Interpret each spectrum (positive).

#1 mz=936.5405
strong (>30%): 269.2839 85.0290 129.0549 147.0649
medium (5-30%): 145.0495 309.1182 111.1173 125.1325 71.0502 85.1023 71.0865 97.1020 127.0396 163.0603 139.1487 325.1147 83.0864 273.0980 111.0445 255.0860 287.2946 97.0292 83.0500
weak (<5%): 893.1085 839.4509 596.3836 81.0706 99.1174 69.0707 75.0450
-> Low-mass fragments fit 163.0603 C6H11O5+, 145.0495 C6H9O4+, 129.0549 C6H9O3+, 125.1325 C9H17+, 111.1173 C8H15+, 111.0445 C6H7O2+. Eluted at 5.7 min.

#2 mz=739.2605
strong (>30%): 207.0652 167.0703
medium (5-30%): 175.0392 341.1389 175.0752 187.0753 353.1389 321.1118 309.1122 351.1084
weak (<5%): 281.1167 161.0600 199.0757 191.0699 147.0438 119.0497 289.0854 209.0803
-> Ranked ion formulas (unconfirmed): C38H43O15+, score 0.75. Top candidate: [M+H]+ of C38H42O15. If C38H43O15+: fragments: 353.1389 C21H21O5+, 351.1084 C17H19O8+, 341.1389 C20H21O5+, 321.1118 C20H17O4+, 309.1122 C19H17O4+, 281.1167 C18H17O3+, 207.0652 C11H11O4+, 187.0753 C12H11O2+, 175.0752 C11H11O2+, 175.0392 C10H7O3+, 167.0703 C9H11O3+. Eluted at 5.3 min.

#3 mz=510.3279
strong (>30%): 295.2267 277.2162 [C18H29O2+]
medium (5-30%): 259.2058 [C18H27O+] 137.0961 [C9H13O+] 191.1431 [C13H19O+] 113.0964 [C7H13O+] 173.1325 [C13H17+] 143.1067 [C8H15O2+] 153.1276 [C10H17O+] 109.1015 [C8H13+] 85.0652 [C5H9O+] 139.1118 [C9H15O+] 125.0964 [C8H13O+]
weak (<5%): 241.1944 [C18H25+] 95.0860 [C7H11+] 181.1223 151.1115 121.1013 97.1017 135.1169 127.1119 155.1065 141.0910 189.1635 313.2375 119.0856 71.0499 161.1321 85.0291
-> Ion C24H48NO10+, likely [M+NH4]+ of C24H44O10; structure open. Eluted at 5.0 min.

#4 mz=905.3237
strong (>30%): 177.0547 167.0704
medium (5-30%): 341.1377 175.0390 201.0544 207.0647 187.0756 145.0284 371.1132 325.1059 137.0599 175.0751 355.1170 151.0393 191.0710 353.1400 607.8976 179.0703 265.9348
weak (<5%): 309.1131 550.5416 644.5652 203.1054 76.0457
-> Low-mass fragments fit 167.0704 C9H11O3+, 137.0599 C8H9O2+. Eluted at 5.2 min.

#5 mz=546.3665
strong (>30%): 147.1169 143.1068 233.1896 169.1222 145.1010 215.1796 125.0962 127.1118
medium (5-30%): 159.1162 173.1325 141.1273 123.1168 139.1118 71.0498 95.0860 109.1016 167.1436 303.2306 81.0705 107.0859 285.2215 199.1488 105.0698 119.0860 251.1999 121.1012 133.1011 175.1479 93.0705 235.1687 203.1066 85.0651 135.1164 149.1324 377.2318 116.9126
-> Low-mass fragments fit 173.1325 C13H17+, 169.1222 C10H17O2+, 167.1436 C11H19O+, 149.1324 C11H17+, 147.1169 C11H15+, 145.1010 C11H13+, 143.1068 C8H15O2+, 141.1273 C9H17O+, 139.1118 C9H15O+, 135.1164 C10H15+, 133.1011 C10H13+, 127.1118 C8H15O+, 125.0962 C8H13O+, 123.1168 C9H15+, 121.1012 C9H13+, 119.0860 C9H11+, 109.1016 C8H13+, 107.0859 C8H11+, 105.0698 C8H9+, 95.0860 C7H11+, 85.0651 C5H9O+. Eluted at 5.4 min.

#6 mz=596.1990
strong (>30%): 285.0756 [C16H13O5+] 253.0493 [C15H9O4+] 115.0392 [C5H7O3+] 133.0496 [C5H9O4+] 295.0603 [C17H11O5+] 267.0654 [C16H11O4+] 309.0758 [C18H13O5+] 327.0863 [C18H15O6+] 97.0289 [C5H5O2+] 87.0446 [C4H7O2+]
medium (5-30%): 297.0750 [C17H13O5+] 85.0290 [C4H5O2+] 69.0342 [C4H5O+] 150.0767 [C5H12NO4+] 351.0870 381.0969 464.1273 145.0497 [C6H9O4+] 446.1151 344.0849 385.0942 285.1058 253.0741 363.0864 295.0917
weak (<5%): 428.1052 411.1073 325.0706 127.0390 399.1072 321.0733 283.0610 594.2180 463.1231 367.0806 96.0632
-> Ion C27H34NO14+, likely [M+NH4]+ of C27H30O14; structure open. Eluted at 5.0 min.

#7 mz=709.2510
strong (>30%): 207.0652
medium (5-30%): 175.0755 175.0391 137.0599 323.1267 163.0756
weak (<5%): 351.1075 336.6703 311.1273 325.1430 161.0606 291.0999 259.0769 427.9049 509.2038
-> Ranked ion formulas (unconfirmed): C38H37N4O10+, score 0.12. Low-mass fragments fit 137.0599 C8H9O2+. Eluted at 5.6 min.

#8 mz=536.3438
strong (>30%): 303.2315 211.1693 [C13H23O2+] 151.1120 [C10H15O+] 321.2420 123.1171 [C9H15+]
medium (5-30%): 135.1168 [C10H15+] 121.1013 [C9H13+] 95.0859 [C7H11+] 285.2214 [C20H29O+] 109.1012 [C8H13+] 137.0960 [C9H13O+] 169.1221 [C10H17O2+] 147.1165 [C11H15+] 125.0962 [C8H13O+] 267.2104 [C20H27+] 199.1487 [C15H19+] 159.1166 [C12H15+] 133.1008 [C10H13+] 81.0708 [C6H9+] 165.1277 [C11H17O+] 336.6617 141.0906 [C8H13O2+] 107.0860 [C8H11+] 139.1118 [C9H15O+] 187.1486 [C14H19+] 123.0804 [C8H11O+] 264.1978 87.0445 [C4H7O2+] 213.1624 85.0290 [C4H5O2+] 113.0168
-> Ion formula probably C26H50NO10+. Eluted at 5.3 min.

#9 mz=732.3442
strong (>30%): 235.1329 [C14H19O3+] 253.1434 [C14H21O4+] 217.1223 [C14H17O2+] 379.1754 [C20H27O7+] 397.1859 [C20H29O8+] 207.1378 [C13H19O2+]
medium (5-30%): 193.1222 [C12H17O2+] 361.1647 [C20H25O6+] 121.0648 [C8H9O+] 229.1434 [C12H21O4+] 165.1277 [C11H17O+] 127.0390 [C6H7O3+] 189.1273 [C13H17O+] 147.1170 [C11H15+] 343.1530 211.1336 [C12H19O3+] 415.1974 [C20H31O9+] 209.1541 [C13H21O2+] 325.1435 [C20H21O4+] 109.0286 [C6H5O2+] 171.1172 [C13H15+] 99.0443 [C5H7O2+] 143.0699 [C7H11O3+] 139.0757 [C8H11O2+] 175.1125 [C12H15O+] 107.0859 [C8H11+] 149.1325 [C11H17+] 297.1460 93.0704 [C7H9+] 233.1180 [C14H17O3+] 199.1123 [C14H15O+] 215.1069 [C14H15O2+] 127.0758 [C7H11O2+]
weak (<5%): 427.3426 [C25H47O5+] 271.1537 [C14H23O5+] 573.1145
-> Ion formula probably C34H54NO16+. Eluted at 5.0 min.

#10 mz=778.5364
strong (>30%): 778.5372 [C42H78NNaO8P+ precursor] 595.4695 719.4620 [C39H69NaO8P+ loss of C3H9N] 146.9818 [C2H5NaO4P+]
medium (5-30%): 573.4875 [C37H65O4+] 184.0733
weak (<5%): 500.3942 463.2231
-> Ion formula probably C42H78NNaO8P+. Class: Glycerophospholipids. Eluted at 8.3 min.

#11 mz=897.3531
strong (>30%): 897.3506 [C44H58NaO18+ precursor]
medium (5-30%): 457.1832 [C23H30NaO8+] 670.2593 [C33H43NaO13+•] 189.0521 [C9H10NaO3+] 416.1444 [C20H25NaO8+•] 444.1744 [C22H29NaO8+•] 488.2046 [C26H32O9+•]
weak (<5%): 655.2401 471.1992 [C24H32NaO8+] 205.0472 [C9H10NaO4+] 671.2673 [C33H44NaO13+] 443.1680 [C22H28NaO8+] 487.1979 [C26H31O9+] 811.3040 217.2778 101.9481 190.0604 252.1106
-> Ion C44H58NaO18+, likely [M+Na]+ of C44H58O18; structure open. Eluted at 5.3 min.
Possible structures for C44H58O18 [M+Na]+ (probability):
COc1cc(C(O)C(CO)Oc2c(OC)cc(CC(CO)C(CO)Cc3cc(OC)c(OC(CO)C(O)c4cc(OC)c(O)c(OC)c4)c(OC)c3)cc2OC)cc(OC)c1O (in silico) (0.19)
other (0.81)

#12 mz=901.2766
strong (>30%): 207.0652 [C11H11O4+] 359.0758 [C18H15O8+]
medium (5-30%): 395.0977 [C18H19O10+] 377.0870 [C18H17O9+] 251.0546 [C12H11O6+] 341.0649 [C18H13O7+] 175.0391 [C10H7O3+] 351.1068 [C17H19O8+] 233.0454 [C12H9O5+] 313.0693 369.1181 [C17H21O9+]
weak (<5%): 293.0667 331.0815 [C17H15O7+] 315.0862 584.7054 487.1611 81.0341 277.0334 344.6758 263.8732 320.2641
-> Ion formula probably C43H49O21+. Eluted at 5.1 min.
Possible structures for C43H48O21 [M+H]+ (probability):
1-Sinapoyl-2,2'-diferuloylgentiobiose, COc1cc(C=CC(=O)OC2C(OCC3OC(OC(=O)C=Cc4cc(OC)c(O)c(OC)c4)C(OC(=O)C=Cc4ccc(O)c(OC)c4)C(O)C3O)OC(CO)C(O)C2O)ccc1O (0.12)
COc1cc(C=CC(=O)OC2C(OC(=O)C=Cc3cc(OC)c(O)c(OC)c3)OC(COC3OC(CO)C(O)C(OC(=O)C=Cc4ccc(O)c(OC)c4)C3O)C(O)C2O)ccc1O (0.03)
other (0.85)

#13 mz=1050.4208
strong (>30%): 595.2167 [C32H35O11+] 417.1534 [C22H25O8+] 416.1458 [C22H24O8+•]
medium (5-30%): 167.0701 [C9H11O3+] 387.1434 [C21H23O7+] 209.0808 [C11H13O4+] 181.0496 [C9H9O4+] 385.1285 [C21H21O7+] 247.0964 [C14H15O4+] 235.0965 [C13H15O4+] 565.2033 233.0801 [C13H13O4+]
weak (<5%): 191.0703 [C11H11O3+] 207.0643 483.6512 404.4310 163.0389 374.9355 823.4233 258.1133 190.0955 105.8740 82.8797
-> Ion C50H68NO23+, likely [M+NH4]+ of C50H64O23; structure open. Class: Lignan glycosides. Eluted at 5.1 min.

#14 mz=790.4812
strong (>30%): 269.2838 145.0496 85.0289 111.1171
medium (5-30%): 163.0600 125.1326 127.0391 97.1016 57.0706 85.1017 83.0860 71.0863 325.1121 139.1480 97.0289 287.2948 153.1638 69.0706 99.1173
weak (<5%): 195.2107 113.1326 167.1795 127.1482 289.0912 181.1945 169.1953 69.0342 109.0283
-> Low-mass fragments fit 163.0600 C6H11O5+, 153.1638 C11H21+, 145.0496 C6H9O4+, 139.1480 C10H19+, 127.0391 C6H7O3+, 125.1326 C9H17+, 111.1171 C8H15+, 99.1173 C7H15+, 97.1016 C7H13+, 97.0289 C5H5O2+, 85.1017 C6H13+, 85.0289 C4H5O2+, 83.0860 C6H11+. Often a marker: 163.0600 (hexose oxonium); isomers are possible. Eluted at 5.9 min.

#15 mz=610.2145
strong (>30%): 299.0912 [C17H15O5+] 115.0392 [C5H7O3+] 133.0494 [C5H9O4+] 267.0648 [C16H11O4+] 341.1037
medium (5-30%): 97.0290 [C5H5O2+] 311.0901 309.0764 [C18H13O5+] 87.0447 [C4H7O2+] 281.0811 [C17H13O4+] 85.0289 [C4H5O2+] 150.0763 [C5H12NO4+] 69.0343 [C4H5O+] 299.0606 [C9H15O11+] 323.0910 [C19H15O5+] 298.0872 [C20H12NO2+] 381.1025 [C14H21O12+] 342.2321 556.1525 442.8347 82.8710 207.1860 51.0762 56.0321
-> Ion formula probably C28H36NO14+. Eluted at 5.4 min.

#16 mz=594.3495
strong (>30%): 167.1431 [C11H19O+] 219.1745 [C15H23O+] 143.1068 [C8H15O2+]
medium (5-30%): 286.0836 [C16H14O5+•] 133.0497 [C5H9O4+] 149.1328 [C11H17+] 115.0392 [C5H7O3+] 133.1013 [C10H13+] 237.1848 [C15H25O2+] 125.0960 [C8H13O+] 95.0861 [C7H11+] 201.1637 [C15H21+] 71.0500 [C4H7O+] 147.1169 [C11H15+] 97.0289 [C5H5O2+] 127.1121 [C8H15O+]
weak (<5%): 161.1325 [C12H17+] 119.0860 [C9H11+] 87.0448 [C4H7O2+] 271.0608 81.0706 123.1172 121.1015 93.0701 169.1220 295.1016 145.0492 185.0795 159.1166 109.1016 348.7984 107.0860 244.7573 327.2897 85.0289 154.9586
-> Ion formula probably C28H52NO12+. A better scan would help confirm this. Eluted at 4.9 min.

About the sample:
Source given for the study: Viridiplantae
MS platform: Orbitrap Fusion
Run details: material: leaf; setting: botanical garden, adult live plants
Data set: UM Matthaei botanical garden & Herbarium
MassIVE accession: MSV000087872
